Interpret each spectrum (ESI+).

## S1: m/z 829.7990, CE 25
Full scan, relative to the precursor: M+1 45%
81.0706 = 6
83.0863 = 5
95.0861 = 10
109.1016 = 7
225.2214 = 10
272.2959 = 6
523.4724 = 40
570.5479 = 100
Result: Low-mass fragments fit 109.1016 C8H13+, 95.0861 C7H11+, 83.0863 C6H11+, 81.0706 C6H9+. Eluted at 16.5 min.

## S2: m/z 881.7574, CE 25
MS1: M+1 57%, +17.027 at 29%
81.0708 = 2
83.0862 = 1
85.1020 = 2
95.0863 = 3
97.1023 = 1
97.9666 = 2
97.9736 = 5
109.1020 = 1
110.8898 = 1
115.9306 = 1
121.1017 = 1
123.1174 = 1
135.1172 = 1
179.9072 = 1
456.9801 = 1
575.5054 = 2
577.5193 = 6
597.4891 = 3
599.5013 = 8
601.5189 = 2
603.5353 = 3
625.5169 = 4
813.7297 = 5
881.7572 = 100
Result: Composition C55H102NaO6+; not identified further. Likely class: Glycerolipids. Estimated probability 0.95. Eluted at 16.7 min.
Annotated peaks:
  81.0708 = C6H9+
  83.0862 = C6H11+
  85.1020 = C6H13+
  95.0863 = C7H11+
  97.1023 = C7H13+
  109.1020 = C8H13+
  121.1017 = C9H13+
  123.1174 = C9H15+
  135.1172 = C10H15+
  577.5193 = C35H70NaO4+
  597.4891 = C37H66NaO4+
  601.5189 = C37H70NaO4+
  603.5353 = C37H72NaO4+
  881.7572 = C55H102NaO6+ precursor

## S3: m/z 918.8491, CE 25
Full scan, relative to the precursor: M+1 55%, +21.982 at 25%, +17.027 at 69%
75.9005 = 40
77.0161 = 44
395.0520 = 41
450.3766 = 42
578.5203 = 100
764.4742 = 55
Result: Tentative composition C58H112NO6+. Some main peaks are unassigned, so the spectrum may be mixed. Eluted at 16.6 min.

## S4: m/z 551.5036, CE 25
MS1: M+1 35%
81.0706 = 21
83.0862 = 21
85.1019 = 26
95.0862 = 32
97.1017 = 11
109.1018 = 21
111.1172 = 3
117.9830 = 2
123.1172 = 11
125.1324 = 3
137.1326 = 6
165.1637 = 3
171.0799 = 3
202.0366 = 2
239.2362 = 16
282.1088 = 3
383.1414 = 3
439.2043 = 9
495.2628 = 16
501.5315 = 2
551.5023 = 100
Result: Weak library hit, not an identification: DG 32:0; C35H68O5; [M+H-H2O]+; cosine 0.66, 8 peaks. Candidate ion formulas, none certain: C35H67O4+, score 0.93. If C35H67O4+: peaks explained: 165.1637 C12H21+, 137.1326 C10H17+, 125.1324 C9H17+, 123.1172 C9H15+, 111.1172 C8H15+, 109.1018 C8H13+, 97.1017 C7H13+, 95.0862 C7H11+, 85.1019 C6H13+, 83.0862 C6H11+, 81.0706 C6H9+. Eluted at 16.7 min.

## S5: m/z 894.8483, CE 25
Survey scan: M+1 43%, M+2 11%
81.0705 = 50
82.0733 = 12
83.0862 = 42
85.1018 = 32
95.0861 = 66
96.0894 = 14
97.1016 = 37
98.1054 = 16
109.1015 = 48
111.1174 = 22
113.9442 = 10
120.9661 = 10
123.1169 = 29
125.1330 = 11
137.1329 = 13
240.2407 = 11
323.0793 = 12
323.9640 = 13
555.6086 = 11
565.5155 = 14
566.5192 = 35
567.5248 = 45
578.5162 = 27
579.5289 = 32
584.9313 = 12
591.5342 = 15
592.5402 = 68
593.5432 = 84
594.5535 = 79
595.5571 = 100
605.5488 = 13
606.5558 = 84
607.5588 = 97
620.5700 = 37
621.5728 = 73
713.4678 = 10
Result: Tentative composition C56H112NO6+. Eluted at 16.9 min.

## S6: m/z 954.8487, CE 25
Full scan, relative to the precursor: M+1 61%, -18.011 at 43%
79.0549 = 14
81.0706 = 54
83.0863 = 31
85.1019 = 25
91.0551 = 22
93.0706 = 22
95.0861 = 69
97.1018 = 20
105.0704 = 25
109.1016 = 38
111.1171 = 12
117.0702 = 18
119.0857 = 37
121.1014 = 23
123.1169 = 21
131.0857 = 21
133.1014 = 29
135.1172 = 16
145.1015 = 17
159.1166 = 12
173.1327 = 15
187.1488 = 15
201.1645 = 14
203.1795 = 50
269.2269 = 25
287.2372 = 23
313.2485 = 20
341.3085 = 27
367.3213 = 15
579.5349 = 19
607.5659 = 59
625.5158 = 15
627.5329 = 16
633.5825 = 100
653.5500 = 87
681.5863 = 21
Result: Composition C61H112NO6+; not identified further. Likely class: Glycerolipids. Estimated probability 1.00. Eluted at 16.8 min.
Annotated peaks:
  79.0549 = C6H7+
  81.0706 = C6H9+
  83.0863 = C6H11+
  85.1019 = C6H13+
  91.0551 = C7H7+
  93.0706 = C7H9+
  95.0861 = C7H11+
  97.1018 = C7H13+
  105.0704 = C8H9+
  109.1016 = C8H13+
  111.1171 = C8H15+
  117.0702 = C9H9+
  119.0857 = C9H11+
  121.1014 = C9H13+
  123.1169 = C9H15+
  131.0857 = C10H11+
  133.1014 = C10H13+
  135.1172 = C10H15+
  145.1015 = C11H13+
  159.1166 = C12H15+
  173.1327 = C13H17+
  187.1488 = C14H19+
  201.1645 = C15H21+
  203.1795 = C15H23+
  269.2269 = C20H29+
  341.3085 = C24H39N+•
  367.3213 = C23H43O3+
  681.5863 = C45H77O4+

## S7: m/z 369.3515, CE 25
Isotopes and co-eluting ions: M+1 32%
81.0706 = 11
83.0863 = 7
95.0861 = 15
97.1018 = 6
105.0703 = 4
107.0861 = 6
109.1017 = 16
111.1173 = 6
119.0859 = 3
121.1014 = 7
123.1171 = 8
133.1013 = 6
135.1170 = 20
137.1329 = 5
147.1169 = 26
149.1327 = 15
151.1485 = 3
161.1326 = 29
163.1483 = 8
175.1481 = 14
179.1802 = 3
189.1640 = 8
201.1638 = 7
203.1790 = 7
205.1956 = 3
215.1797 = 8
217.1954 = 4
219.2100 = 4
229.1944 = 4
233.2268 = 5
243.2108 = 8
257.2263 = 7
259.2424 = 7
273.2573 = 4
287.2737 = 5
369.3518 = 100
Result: [M+H-H2O]+ of C27H46O; best candidate, uncertain: Cholesterol, CC(C)CCCC(C)C1CCC2C3CC=C4CC(O)CCC4(C)C3CCC12C. Likely class: Steroids and steroid derivatives. Estimated probability 0.55. Eluted at 16.6 min.
Annotated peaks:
  81.0706 = C6H9+
  83.0863 = C6H11+
  95.0861 = C7H11+
  97.1018 = C7H13+
  105.0703 = C8H9+
  107.0861 = C8H11+
  109.1017 = C8H13+
  111.1173 = C8H15+
  119.0859 = C9H11+
  121.1014 = C9H13+
  123.1171 = C9H15+
  133.1013 = C10H13+
  135.1170 = C10H15+
  137.1329 = C10H17+
  147.1169 = C11H15+
  149.1327 = C11H17+
  151.1485 = C11H19+
  161.1326 = C12H17+
  163.1483 = C12H19+
  175.1481 = C13H19+
  179.1802 = C13H23+
  189.1640 = C14H21+
  205.1956 = C15H25+
  215.1797 = C16H23+
  217.1954 = C16H25+
  233.2268 = C17H29+
  259.2424 = C19H31+
  369.3518 = C27H45+ precursor
Possible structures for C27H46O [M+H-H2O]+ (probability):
  55% Cholesterol, CC(C)CCCC(C)C1CCC2C3CC=C4CC(O)CCC4(C)C3CCC12C
  45% other

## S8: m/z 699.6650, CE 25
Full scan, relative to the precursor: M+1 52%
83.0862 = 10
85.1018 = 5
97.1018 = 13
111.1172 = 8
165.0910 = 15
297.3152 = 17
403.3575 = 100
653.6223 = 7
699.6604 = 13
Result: Low-mass fragments fit 111.1172 C8H15+, 97.1018 C7H13+, 83.0862 C6H11+. Eluted at 16.5 min.

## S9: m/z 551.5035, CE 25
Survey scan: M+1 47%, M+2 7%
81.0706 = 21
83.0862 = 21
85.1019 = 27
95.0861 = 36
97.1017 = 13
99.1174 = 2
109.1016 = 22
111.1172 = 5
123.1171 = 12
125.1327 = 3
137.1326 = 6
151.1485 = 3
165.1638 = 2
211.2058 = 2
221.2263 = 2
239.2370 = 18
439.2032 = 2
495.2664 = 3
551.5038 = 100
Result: Tentative composition C35H67O4+. Likely class: Glycerolipids. Estimated probability 0.70. Eluted at 16.9 min.
Annotated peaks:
  81.0706 = C6H9+
  83.0862 = C6H11+
  85.1019 = C6H13+
  95.0861 = C7H11+
  97.1017 = C7H13+
  99.1174 = C7H15+
  109.1016 = C8H13+
  111.1172 = C8H15+
  123.1171 = C9H15+
  125.1327 = C9H17+
  137.1326 = C10H17+
  151.1485 = C11H19+
  165.1638 = C12H21+
  211.2058 = C14H27O+
  551.5038 = C35H67O4+ precursor

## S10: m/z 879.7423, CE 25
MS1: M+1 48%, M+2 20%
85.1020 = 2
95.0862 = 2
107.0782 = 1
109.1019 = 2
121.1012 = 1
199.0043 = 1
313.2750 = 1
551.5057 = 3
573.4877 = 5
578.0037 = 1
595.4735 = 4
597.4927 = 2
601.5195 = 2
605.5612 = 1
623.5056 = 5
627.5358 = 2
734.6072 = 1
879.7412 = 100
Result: Likely formula C55H100O6 ([M+Na]+, ion C55H100NaO6+). Likely class: Glycerolipids. This scan alone may not settle the call. Estimated probability 0.90. Eluted at 16.5 min.
Annotated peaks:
  85.1020 = C6H13+
  95.0862 = C7H11+
  109.1019 = C8H13+
  121.1012 = C9H13+
  313.2750 = C19H37O3+
  551.5057 = C35H67O4+
  573.4877 = C35H66NaO4+
  595.4735 = C37H64NaO4+
  601.5195 = C37H70NaO4+
  623.5056 = C39H68NaO4+
  879.7412 = C55H100NaO6+ precursor

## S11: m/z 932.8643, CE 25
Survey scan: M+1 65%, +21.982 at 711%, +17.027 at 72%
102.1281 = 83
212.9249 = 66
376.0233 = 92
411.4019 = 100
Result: Tentative composition C59H114NO6+. Eluted at 16.7 min.

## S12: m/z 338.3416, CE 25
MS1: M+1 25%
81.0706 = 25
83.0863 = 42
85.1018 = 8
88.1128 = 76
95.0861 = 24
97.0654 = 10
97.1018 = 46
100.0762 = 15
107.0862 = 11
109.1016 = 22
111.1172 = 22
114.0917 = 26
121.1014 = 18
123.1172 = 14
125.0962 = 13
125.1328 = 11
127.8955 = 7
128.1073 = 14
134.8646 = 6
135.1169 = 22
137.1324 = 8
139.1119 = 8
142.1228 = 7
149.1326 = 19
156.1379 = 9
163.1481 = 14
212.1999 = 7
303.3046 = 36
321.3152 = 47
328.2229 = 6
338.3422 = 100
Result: Likely formula C22H43NO ([M+H]+, ion C22H44NO+). Likely class: Fatty Acyls. Estimated probability 0.94. Eluted at 16.7 min.
Annotated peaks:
  81.0706 = C6H9+
  83.0863 = C6H11+
  85.1018 = C6H13+
  88.1128 = C5H14N+
  95.0861 = C7H11+
  97.0654 = C6H9O+
  97.1018 = C7H13+
  100.0762 = C5H10NO+
  107.0862 = C8H11+
  109.1016 = C8H13+
  111.1172 = C8H15+
  114.0917 = C6H12NO+
  121.1014 = C9H13+
  123.1172 = C9H15+
  125.0962 = C8H13O+
  125.1328 = C9H17+
  128.1073 = C7H14NO+
  135.1169 = C10H15+
  137.1324 = C10H17+
  139.1119 = C9H15O+
  142.1228 = C8H16NO+
  149.1326 = C11H17+
  163.1481 = C12H19+
  338.3422 = C22H44NO+ precursor

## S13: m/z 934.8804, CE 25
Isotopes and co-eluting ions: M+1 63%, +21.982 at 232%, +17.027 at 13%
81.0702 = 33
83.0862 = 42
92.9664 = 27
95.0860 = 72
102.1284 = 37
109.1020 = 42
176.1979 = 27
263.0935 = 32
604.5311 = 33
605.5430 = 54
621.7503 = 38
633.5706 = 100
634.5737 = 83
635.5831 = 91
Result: Tentative composition C59H116NO6+. Eluted at 16.9 min.

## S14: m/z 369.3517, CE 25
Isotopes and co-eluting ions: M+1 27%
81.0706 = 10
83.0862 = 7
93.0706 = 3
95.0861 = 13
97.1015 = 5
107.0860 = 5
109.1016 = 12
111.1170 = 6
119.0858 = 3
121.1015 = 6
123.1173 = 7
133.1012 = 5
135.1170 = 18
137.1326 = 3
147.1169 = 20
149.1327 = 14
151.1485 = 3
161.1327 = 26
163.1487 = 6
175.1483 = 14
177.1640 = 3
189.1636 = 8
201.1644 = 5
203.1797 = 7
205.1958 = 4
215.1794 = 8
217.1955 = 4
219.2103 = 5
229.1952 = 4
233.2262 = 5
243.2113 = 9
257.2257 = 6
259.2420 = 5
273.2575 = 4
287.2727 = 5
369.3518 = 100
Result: [M+H-H2O]+ of C27H46O; best candidate, uncertain: Cholesterol, CC(C)CCCC(C)C1CCC2C3CC=C4CC(O)CCC4(C)C3CCC12C. Likely class: Steroids and steroid derivatives. Estimated probability 0.55. Eluted at 16.4 min.
Annotated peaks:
  81.0706 = C6H9+
  83.0862 = C6H11+
  93.0706 = C7H9+
  95.0861 = C7H11+
  97.1015 = C7H13+
  107.0860 = C8H11+
  109.1016 = C8H13+
  111.1170 = C8H15+
  119.0858 = C9H11+
  121.1015 = C9H13+
  123.1173 = C9H15+
  133.1012 = C10H13+
  135.1170 = C10H15+
  137.1326 = C10H17+
  147.1169 = C11H15+
  149.1327 = C11H17+
  151.1485 = C11H19+
  161.1327 = C12H17+
  163.1487 = C12H19+
  175.1483 = C13H19+
  177.1640 = C13H21+
  201.1644 = C15H21+
  203.1797 = C15H23+
  205.1958 = C15H25+
  217.1955 = C16H25+
  243.2113 = C18H27+
  369.3518 = C27H45+ precursor
Possible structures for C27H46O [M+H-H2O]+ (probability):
  55% Cholesterol, CC(C)CCCC(C)C1CCC2C3CC=C4CC(O)CCC4(C)C3CCC12C
  45% other

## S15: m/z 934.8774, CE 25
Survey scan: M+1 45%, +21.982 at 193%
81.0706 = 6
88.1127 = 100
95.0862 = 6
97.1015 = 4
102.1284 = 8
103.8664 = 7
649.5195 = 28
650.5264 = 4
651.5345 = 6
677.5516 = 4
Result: Tentative composition C59H116NO6+. This scan alone may not settle the call. Estimated probability 0.75. Eluted at 16.7 min.
Annotated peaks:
  81.0706 = C6H9+
  95.0862 = C7H11+
  97.1015 = C7H13+

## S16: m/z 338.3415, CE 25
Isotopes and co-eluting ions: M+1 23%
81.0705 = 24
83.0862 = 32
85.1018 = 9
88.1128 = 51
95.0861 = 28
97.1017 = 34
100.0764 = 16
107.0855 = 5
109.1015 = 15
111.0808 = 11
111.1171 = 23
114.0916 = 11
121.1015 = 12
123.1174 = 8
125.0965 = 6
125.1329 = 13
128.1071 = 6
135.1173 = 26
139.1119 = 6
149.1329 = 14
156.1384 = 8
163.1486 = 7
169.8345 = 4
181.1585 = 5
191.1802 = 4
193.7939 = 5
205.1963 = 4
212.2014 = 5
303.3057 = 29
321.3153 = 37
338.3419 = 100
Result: Likely formula C22H43NO ([M+H]+, ion C22H44NO+). Likely class: Fatty Acyls. Estimated probability 0.94. Eluted at 16.6 min.
Annotated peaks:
  81.0705 = C6H9+
  83.0862 = C6H11+
  85.1018 = C6H13+
  88.1128 = C5H14N+
  95.0861 = C7H11+
  97.1017 = C7H13+
  100.0764 = C5H10NO+
  107.0855 = C8H11+
  109.1015 = C8H13+
  111.0808 = C7H11O+
  111.1171 = C8H15+
  114.0916 = C6H12NO+
  121.1015 = C9H13+
  123.1174 = C9H15+
  125.0965 = C8H13O+
  125.1329 = C9H17+
  128.1071 = C7H14NO+
  135.1173 = C10H15+
  139.1119 = C9H15O+
  149.1329 = C11H17+
  156.1384 = C9H18NO+
  163.1486 = C12H19+
  212.2014 = C13H26NO+
  303.3057 = C22H39+ loss of H2O + NH3
  338.3419 = C22H44NO+ precursor

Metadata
Species: Homo sapiens
Mass spectrometer: Thermo Q Exactive Orbitrap
Method: positive ion mode
Medium: DMEM with 10% fetal bovine serum
Material: renal cancer cells
Strain: RCC4
Extract: methanol-chloroform lipid extraction
Genotype: STBD1 knockdown (shSTBD1)
Study: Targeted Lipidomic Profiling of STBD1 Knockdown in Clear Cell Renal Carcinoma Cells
